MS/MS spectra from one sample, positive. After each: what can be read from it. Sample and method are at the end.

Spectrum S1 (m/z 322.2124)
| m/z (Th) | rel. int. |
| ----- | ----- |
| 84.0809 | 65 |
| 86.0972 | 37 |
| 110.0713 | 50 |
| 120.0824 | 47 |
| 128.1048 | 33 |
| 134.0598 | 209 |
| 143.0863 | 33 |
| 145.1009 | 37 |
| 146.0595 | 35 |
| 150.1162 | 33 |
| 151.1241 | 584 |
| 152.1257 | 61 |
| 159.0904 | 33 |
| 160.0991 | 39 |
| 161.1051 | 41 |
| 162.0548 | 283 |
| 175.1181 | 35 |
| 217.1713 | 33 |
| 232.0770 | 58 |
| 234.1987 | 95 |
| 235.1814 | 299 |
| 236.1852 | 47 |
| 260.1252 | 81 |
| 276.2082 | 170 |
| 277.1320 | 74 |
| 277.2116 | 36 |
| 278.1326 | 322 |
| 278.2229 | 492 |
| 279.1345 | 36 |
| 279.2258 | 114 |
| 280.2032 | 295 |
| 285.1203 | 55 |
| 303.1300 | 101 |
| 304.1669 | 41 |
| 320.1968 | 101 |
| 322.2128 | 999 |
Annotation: Losses from the precursor: CO2 to 278.2229, CH2O2 to 276.2082. Best ion formula, uncertain: C17H28N3O3+. A better scan would help confirm this. (p = 0.87). RT = 2.7 min

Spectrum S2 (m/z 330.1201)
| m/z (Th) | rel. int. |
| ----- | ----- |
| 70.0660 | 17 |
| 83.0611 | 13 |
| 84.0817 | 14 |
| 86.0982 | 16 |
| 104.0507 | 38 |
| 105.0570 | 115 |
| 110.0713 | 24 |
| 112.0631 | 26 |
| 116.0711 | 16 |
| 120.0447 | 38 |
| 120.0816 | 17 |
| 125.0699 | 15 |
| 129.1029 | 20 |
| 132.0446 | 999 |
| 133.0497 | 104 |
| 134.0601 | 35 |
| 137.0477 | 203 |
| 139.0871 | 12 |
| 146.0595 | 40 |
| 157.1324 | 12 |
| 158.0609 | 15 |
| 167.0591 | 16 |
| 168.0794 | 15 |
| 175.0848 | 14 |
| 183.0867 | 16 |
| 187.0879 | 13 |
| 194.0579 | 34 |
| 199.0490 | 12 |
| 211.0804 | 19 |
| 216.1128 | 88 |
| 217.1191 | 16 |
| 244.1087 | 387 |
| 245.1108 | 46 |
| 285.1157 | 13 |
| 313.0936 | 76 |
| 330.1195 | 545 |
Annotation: Likely formula C15H15N5O4 ([M+H]+, ion C15H16N5O4+). A better scan would help confirm this. (p = 0.72). RT = 2.8 min

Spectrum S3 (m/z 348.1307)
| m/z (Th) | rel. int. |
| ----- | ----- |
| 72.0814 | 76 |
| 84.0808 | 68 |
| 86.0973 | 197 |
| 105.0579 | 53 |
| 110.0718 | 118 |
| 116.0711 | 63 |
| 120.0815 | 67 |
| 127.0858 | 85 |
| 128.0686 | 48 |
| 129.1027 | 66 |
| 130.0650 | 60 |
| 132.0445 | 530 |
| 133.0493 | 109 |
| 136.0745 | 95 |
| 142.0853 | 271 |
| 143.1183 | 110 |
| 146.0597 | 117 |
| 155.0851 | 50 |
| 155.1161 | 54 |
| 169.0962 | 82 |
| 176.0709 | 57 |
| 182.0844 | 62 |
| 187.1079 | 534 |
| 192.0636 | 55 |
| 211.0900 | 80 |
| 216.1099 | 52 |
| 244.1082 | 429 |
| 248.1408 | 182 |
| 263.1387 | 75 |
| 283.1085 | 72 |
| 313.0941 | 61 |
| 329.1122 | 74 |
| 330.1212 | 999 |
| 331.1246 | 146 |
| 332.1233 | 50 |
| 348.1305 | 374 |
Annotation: Losses from the precursor: H2O to 330.1212. Best ion formula, uncertain: C15H18N5O5+. Another ion of the same compound would help confirm this. (p = 0.56). RT = 2.8 min

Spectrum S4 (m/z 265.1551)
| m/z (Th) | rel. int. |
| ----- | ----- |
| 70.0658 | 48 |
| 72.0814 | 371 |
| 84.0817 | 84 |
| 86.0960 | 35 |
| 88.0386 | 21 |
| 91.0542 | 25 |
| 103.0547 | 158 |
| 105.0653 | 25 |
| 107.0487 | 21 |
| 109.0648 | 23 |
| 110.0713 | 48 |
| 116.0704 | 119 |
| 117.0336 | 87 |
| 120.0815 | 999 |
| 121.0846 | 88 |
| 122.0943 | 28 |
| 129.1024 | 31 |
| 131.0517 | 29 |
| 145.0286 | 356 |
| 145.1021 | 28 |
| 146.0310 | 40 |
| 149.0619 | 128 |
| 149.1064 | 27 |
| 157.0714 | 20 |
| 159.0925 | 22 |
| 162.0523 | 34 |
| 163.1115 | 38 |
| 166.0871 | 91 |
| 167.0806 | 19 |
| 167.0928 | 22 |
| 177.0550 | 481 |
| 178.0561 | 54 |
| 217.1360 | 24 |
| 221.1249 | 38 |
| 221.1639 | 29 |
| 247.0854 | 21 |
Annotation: Likely Phenylalanylvaline, CC(C)C(NC(=O)C(N)Cc1ccccc1)C(=O)O or a close isomer (C14H20N2O3, [M+H]+). Likely class: Carboxylic acids and derivatives. (p = 0.76). RT = 2.7 min.
Chance of each structure for C14H20N2O3 [M+H]+: 47% Phenylalanylvaline, CC(C)C(NC(=O)C(N)Cc1ccccc1)C(=O)O; 53% not listed

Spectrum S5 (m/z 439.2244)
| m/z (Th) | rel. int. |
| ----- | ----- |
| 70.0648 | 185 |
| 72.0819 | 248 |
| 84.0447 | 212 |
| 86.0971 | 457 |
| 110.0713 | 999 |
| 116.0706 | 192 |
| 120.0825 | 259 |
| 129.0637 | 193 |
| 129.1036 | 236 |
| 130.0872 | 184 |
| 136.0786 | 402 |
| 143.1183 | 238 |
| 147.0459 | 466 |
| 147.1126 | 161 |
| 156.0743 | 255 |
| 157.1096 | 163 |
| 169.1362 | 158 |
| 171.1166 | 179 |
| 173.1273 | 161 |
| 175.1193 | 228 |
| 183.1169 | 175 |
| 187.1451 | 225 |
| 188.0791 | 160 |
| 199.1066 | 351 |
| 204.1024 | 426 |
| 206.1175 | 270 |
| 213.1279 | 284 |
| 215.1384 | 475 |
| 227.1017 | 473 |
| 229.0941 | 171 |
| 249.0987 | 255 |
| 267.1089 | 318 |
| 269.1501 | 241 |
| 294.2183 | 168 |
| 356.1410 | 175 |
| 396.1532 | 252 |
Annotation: By mass alone: 143.1183 C7H15N2O+, 110.0713 C5H8N3+, 86.0971 C5H12N+. Often a marker: 110.0713 (histidine immonium), 86.0971 (leucine or isoleucine immonium); isomers are possible. RT = 2.7 min

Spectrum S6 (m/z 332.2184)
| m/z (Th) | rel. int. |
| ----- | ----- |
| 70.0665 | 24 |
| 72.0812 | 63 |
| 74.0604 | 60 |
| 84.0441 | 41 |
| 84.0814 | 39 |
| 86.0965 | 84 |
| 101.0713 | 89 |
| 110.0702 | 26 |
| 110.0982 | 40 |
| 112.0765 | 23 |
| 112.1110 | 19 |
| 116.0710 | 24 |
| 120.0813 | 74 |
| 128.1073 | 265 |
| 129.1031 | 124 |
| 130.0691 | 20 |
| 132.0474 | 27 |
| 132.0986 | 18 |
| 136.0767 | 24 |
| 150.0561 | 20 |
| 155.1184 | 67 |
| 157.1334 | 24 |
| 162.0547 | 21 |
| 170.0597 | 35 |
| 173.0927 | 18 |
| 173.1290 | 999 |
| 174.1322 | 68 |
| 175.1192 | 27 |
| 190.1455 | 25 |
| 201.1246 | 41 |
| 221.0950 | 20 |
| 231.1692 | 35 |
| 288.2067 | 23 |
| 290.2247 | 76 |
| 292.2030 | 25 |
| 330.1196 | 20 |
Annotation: Likely formula C15H29N3O5 ([M+H]+, ion C15H30N3O5+). (p = 0.96). RT = 2.8 min.
Chance of each structure for C15H29N3O5 [M+H]+: 19% Thr-Val-Ile, CCC(C)C(NC(=O)C(NC(=O)C(N)C(C)O)C(C)C)C(=O)O; 17% Thr-Val-Leu, CC(C)CC(NC(=O)C(NC(=O)C(N)C(C)O)C(C)C)C(=O)O; 64% not listed

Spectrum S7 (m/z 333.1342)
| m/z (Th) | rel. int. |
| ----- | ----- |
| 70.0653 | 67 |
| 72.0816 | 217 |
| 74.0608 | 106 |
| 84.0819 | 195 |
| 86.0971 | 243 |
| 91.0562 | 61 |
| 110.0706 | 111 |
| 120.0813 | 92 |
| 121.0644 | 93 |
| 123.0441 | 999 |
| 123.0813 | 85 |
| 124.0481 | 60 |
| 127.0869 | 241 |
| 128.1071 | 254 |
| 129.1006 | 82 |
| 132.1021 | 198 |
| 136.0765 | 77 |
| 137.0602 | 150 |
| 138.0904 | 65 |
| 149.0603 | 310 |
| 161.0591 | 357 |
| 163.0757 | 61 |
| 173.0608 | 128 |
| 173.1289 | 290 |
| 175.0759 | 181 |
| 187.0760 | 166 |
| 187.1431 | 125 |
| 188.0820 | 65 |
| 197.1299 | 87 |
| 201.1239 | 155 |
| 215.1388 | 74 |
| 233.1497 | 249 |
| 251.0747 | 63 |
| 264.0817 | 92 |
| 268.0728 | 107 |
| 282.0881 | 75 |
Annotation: Losses from the precursor: C6H10O4 to 187.0760. By mass alone: 173.1289 C8H17N2O2+, 128.1071 C7H14NO+, 123.0441 C7H7O2+. RT = 3.0 min

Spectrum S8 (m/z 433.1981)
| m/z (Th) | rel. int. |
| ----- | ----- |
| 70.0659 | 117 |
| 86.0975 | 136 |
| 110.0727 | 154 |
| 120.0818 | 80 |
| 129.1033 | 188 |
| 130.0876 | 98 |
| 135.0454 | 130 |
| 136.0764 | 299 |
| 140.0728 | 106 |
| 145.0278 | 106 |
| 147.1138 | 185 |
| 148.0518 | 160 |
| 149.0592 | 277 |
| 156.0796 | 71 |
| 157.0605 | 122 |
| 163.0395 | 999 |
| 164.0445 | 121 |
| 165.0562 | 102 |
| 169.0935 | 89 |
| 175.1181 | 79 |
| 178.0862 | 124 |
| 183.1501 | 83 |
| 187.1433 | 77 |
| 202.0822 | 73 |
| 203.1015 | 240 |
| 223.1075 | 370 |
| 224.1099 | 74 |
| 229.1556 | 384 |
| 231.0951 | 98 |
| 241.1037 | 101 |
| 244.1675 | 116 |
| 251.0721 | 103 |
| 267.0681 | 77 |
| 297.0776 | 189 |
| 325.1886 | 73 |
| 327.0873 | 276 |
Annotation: By mass alone: 136.0764 C8H10NO+, 70.0659 C4H8N+. Often a marker: 136.0764 (tyrosine immonium); isomers are possible. RT = 2.6 min

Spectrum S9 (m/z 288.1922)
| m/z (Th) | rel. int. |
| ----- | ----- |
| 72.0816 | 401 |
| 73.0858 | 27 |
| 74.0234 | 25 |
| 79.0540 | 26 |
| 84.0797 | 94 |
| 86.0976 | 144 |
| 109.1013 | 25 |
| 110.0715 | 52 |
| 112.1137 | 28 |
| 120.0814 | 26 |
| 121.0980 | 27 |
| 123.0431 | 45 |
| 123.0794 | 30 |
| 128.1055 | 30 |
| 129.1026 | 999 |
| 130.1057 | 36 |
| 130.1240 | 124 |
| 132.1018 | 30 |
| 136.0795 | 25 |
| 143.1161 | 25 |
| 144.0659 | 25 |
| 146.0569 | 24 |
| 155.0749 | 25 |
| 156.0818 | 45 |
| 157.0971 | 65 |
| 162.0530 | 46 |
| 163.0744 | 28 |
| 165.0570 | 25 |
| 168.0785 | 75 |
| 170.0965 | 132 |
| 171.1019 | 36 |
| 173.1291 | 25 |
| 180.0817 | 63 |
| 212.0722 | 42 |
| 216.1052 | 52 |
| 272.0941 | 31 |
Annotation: Likely formula C13H25N3O4 ([M+H]+, ion C13H26N3O4+). (p = 0.90). RT = 2.8 min

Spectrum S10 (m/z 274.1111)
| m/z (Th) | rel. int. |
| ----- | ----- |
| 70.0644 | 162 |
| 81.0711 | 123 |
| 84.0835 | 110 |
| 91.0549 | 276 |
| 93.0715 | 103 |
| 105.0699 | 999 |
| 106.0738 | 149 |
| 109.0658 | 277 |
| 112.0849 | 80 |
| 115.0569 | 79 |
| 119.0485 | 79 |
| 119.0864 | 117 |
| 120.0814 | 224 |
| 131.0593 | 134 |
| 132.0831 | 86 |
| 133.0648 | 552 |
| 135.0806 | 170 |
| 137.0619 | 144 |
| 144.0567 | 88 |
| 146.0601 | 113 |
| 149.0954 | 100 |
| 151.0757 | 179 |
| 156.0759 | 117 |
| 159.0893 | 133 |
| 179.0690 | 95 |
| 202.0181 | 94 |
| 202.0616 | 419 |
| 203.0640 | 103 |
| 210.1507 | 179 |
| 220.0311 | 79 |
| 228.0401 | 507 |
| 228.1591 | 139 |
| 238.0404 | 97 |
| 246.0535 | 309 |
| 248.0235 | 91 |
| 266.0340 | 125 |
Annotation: By mass alone: 120.0814 C8H10N+, 105.0699 C8H9+, 91.0549 C7H7+. Often a marker: 120.0814 (phenylalanine immonium), 91.0549 (benzyl or tropylium); isomers are possible. RT = 2.9 min

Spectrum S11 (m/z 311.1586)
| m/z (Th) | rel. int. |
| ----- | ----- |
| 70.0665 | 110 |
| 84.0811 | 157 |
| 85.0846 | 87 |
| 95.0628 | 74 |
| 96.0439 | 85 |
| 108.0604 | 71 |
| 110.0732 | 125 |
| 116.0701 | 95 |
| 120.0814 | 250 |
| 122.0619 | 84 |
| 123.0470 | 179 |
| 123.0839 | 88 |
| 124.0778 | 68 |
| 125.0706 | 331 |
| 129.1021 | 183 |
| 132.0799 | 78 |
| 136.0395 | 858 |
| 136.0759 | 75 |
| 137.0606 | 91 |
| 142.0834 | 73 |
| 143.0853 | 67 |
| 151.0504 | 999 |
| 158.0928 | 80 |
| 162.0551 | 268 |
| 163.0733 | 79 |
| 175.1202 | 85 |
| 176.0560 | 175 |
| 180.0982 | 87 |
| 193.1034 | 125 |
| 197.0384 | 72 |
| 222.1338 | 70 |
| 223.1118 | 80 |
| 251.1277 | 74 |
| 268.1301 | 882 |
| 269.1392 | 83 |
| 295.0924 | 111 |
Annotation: By mass alone: 158.0928 C6H12N3O2+, 120.0814 C8H10N+, 84.0811 C5H10N+. Often a marker: 120.0814 (phenylalanine immonium), 84.0811 (lysine or pipecolate immonium); isomers are possible. RT = 2.9 min

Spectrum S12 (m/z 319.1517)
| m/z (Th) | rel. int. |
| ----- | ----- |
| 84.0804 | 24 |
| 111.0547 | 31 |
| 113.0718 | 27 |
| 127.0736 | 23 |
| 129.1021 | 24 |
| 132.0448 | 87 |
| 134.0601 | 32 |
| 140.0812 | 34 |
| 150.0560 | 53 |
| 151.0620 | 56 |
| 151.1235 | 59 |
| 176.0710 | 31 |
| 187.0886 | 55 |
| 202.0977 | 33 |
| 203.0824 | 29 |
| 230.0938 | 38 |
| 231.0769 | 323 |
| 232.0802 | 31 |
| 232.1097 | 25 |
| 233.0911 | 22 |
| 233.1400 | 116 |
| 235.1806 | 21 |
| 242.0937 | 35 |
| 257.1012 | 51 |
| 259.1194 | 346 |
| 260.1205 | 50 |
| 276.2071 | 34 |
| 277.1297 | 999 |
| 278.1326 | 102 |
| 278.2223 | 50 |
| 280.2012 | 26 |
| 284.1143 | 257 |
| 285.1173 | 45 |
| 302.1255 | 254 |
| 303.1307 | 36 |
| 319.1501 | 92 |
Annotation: Losses from the precursor: NH3 to 302.1255, H2O + NH3 to 284.1143. Best ion formula, uncertain: C14H19N6O3+. A better scan would help confirm this. (p = 0.75). RT = 2.7 min

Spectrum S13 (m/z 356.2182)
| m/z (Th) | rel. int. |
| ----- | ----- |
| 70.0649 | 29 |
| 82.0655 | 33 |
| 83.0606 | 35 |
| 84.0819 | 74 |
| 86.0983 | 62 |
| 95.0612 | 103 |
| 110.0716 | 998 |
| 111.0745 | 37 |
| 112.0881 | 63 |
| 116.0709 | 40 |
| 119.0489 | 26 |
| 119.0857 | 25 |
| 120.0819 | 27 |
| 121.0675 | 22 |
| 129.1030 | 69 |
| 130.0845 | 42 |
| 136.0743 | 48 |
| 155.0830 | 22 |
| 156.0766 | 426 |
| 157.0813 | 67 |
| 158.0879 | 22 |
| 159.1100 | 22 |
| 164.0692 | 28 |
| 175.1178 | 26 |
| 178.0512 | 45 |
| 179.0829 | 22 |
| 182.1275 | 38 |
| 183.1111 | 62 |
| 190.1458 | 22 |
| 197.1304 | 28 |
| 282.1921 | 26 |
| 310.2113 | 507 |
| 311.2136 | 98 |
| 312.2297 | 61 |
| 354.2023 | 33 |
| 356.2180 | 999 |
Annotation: Likely formula C17H29N3O5 ([M+H]+, ion C17H30N3O5+). A better scan would help confirm this. (p = 0.72). RT = 2.7 min

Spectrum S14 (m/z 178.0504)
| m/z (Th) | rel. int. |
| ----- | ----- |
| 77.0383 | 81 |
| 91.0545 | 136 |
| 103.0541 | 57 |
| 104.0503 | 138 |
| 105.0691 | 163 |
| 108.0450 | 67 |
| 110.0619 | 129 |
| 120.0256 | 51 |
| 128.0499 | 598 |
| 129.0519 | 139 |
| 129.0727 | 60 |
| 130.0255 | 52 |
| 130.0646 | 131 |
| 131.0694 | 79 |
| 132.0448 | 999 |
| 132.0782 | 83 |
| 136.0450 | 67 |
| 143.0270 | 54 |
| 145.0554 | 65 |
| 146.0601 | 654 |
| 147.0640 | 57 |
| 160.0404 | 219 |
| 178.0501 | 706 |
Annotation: Losses from the precursor: H2O to 160.0404, CH2O2 to 132.0448, C2H2O3 to 104.0503. Likely formula C9H7NO3 ([M+H]+, ion C9H8NO3+). RT = 2.9 min

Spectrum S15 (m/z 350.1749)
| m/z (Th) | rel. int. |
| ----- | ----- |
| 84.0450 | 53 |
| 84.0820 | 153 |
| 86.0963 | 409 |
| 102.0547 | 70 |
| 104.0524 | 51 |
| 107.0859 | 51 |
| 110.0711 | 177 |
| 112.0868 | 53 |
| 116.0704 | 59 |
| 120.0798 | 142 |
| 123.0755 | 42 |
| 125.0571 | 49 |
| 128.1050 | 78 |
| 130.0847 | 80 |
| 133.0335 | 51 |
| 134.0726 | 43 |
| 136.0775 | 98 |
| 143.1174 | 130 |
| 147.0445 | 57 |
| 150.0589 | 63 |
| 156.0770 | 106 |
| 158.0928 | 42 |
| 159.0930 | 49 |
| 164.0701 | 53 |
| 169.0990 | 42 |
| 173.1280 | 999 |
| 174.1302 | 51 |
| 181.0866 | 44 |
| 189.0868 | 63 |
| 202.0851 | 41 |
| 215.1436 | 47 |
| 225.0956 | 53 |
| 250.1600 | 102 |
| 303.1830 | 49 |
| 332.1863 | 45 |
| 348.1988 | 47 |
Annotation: Likely formula C14H27N3O5S ([M+H]+, ion C14H28N3O5S+). Likely class: Carboxylic acids and derivatives. (p = 0.95). RT = 2.7 min.
Chance of each structure for C14H27N3O5S [M+H]+: 6% Ser-Leu-Met, CSCCC(NC(=O)C(CC(C)C)NC(=O)C(N)CO)C(=O)O; 5% Ser-Ile-Met, CCC(C)C(NC(=O)C(N)CO)C(=O)NC(CCSC)C(=O)O; 89% not listed

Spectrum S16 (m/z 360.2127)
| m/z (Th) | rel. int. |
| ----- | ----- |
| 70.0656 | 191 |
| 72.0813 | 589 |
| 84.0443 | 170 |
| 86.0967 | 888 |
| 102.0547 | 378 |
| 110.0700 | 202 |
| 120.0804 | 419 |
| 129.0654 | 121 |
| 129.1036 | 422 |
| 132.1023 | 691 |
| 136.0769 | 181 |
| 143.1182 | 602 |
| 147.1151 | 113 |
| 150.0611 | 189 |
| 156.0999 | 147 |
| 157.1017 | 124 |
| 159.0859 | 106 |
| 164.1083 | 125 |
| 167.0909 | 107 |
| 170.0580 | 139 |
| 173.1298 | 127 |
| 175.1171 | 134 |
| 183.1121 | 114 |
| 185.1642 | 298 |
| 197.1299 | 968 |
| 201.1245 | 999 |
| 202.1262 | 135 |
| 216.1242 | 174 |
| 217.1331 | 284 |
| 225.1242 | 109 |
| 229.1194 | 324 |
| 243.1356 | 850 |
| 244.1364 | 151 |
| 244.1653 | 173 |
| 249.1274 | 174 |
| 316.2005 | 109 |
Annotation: Tentatively Glu-Leu-Val, CC(C)CC(NC(=O)C(N)CCC(=O)O)C(=O)NC(C(=O)O)C(C)C or a related isomer (C16H29N3O6, [M+H]+). (p = 0.51). RT = 3.0 min.
Chance of each structure for C16H29N3O6 [M+H]+: 11% Val-Glu-Leu, CC(C)CC(NC(=O)C(CCC(=O)O)NC(=O)C(N)C(C)C)C(=O)O; 6% Glu-Leu-Val, CC(C)CC(NC(=O)C(N)CCC(=O)O)C(=O)NC(C(=O)O)C(C)C; 6% Val-Glu-Ile, CCC(C)C(NC(=O)C(CCC(=O)O)NC(=O)C(N)C(C)C)C(=O)O; 4% Glu-Val-Leu, CC(C)CC(NC(=O)C(NC(=O)C(N)CCC(=O)O)C(C)C)C(=O)O; 3% Glu-Ile-Val, CCC(C)C(NC(=O)C(N)CCC(=O)O)C(=O)NC(C(=O)O)C(C)C; 70% not listed

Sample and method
Organism: Mus musculus
Acquired on: maXis
Preparation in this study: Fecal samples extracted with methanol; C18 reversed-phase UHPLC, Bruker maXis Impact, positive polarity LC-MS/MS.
Extract: methanol
Method: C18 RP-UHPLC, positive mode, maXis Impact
Material: feces
Data set: SEED Mouse Fecal
